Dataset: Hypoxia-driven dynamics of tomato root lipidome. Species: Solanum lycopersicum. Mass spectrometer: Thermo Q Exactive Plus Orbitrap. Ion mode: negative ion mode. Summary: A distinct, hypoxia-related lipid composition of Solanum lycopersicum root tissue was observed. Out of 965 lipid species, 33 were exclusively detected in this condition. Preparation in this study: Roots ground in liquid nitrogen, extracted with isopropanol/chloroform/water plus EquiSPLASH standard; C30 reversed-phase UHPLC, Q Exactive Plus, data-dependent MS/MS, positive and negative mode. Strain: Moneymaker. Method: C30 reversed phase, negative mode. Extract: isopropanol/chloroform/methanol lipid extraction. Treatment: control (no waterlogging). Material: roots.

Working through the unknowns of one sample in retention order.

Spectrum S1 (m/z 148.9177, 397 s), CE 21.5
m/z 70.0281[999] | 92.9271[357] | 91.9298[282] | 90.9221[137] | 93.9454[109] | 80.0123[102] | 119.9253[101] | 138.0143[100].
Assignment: Reads as inorganic or metal-containing ion.

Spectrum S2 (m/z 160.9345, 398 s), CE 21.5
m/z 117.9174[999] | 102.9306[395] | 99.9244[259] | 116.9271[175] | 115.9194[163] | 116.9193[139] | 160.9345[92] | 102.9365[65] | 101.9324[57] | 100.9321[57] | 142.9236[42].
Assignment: Reads as inorganic or metal-containing ion. The spectrum may be mixed.

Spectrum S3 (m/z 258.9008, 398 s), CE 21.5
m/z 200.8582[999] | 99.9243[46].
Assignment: Reads as inorganic or metal-containing ion. A better scan would help confirm this.

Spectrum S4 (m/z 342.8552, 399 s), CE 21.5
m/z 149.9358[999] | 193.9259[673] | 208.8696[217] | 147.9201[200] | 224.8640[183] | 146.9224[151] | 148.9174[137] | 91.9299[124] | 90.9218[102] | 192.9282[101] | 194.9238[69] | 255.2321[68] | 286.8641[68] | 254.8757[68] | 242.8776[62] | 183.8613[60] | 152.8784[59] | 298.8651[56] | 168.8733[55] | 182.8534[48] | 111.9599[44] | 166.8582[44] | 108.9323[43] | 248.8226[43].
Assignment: Reads as inorganic or metal-containing ion.

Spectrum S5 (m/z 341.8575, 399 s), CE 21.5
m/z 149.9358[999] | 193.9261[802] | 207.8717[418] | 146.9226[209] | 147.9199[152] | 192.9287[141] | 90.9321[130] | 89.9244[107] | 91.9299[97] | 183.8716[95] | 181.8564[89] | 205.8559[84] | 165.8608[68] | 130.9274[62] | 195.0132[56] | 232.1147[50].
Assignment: Reads as inorganic or metal-containing ion.

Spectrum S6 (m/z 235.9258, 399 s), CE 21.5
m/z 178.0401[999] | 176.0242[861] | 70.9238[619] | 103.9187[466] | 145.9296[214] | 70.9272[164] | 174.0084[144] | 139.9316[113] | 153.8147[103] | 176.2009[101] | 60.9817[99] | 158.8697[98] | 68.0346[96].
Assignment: Reads as inorganic or metal-containing ion. A better scan would help confirm this.

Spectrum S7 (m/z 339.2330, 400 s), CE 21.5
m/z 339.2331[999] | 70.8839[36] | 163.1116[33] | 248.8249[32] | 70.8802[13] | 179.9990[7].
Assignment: Composition C23H31O2-; not identified further. A better scan would help confirm this.

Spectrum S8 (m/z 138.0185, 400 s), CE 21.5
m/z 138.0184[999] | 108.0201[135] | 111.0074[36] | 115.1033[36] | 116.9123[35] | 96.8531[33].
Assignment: Reads as inorganic or metal-containing ion. A better scan would help confirm this.

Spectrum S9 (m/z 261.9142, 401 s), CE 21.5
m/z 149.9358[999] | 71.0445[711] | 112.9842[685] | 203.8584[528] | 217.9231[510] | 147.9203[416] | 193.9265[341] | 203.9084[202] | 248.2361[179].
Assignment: Reads as inorganic or metal-containing ion.

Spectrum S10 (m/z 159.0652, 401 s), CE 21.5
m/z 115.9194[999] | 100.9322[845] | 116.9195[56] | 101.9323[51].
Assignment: Reads as inorganic or metal-containing ion. The spectrum may be mixed.

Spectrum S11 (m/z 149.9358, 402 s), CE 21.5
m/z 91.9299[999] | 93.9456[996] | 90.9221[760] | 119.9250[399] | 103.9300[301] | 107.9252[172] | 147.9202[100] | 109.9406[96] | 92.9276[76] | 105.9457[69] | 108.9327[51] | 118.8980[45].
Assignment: Reads as inorganic or metal-containing ion.

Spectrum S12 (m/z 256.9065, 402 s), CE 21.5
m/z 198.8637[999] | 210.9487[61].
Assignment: Reads as inorganic or metal-containing ion. A better scan would help confirm this.

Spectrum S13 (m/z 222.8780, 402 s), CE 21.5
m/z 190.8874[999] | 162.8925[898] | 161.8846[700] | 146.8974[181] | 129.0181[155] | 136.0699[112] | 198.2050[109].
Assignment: Reads as inorganic or metal-containing ion.

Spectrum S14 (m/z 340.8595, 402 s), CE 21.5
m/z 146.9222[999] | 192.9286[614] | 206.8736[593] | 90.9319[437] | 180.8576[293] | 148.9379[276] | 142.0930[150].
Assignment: Reads as inorganic or metal-containing ion.

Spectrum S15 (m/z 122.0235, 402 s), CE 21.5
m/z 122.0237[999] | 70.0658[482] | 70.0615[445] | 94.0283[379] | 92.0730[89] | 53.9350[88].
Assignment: Precursor loses CO to 94.0283. No confident formula. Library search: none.

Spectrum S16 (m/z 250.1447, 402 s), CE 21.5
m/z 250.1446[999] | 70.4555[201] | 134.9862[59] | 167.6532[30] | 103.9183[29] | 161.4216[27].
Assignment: Reads as inorganic or metal-containing ion. A better scan would help confirm this.
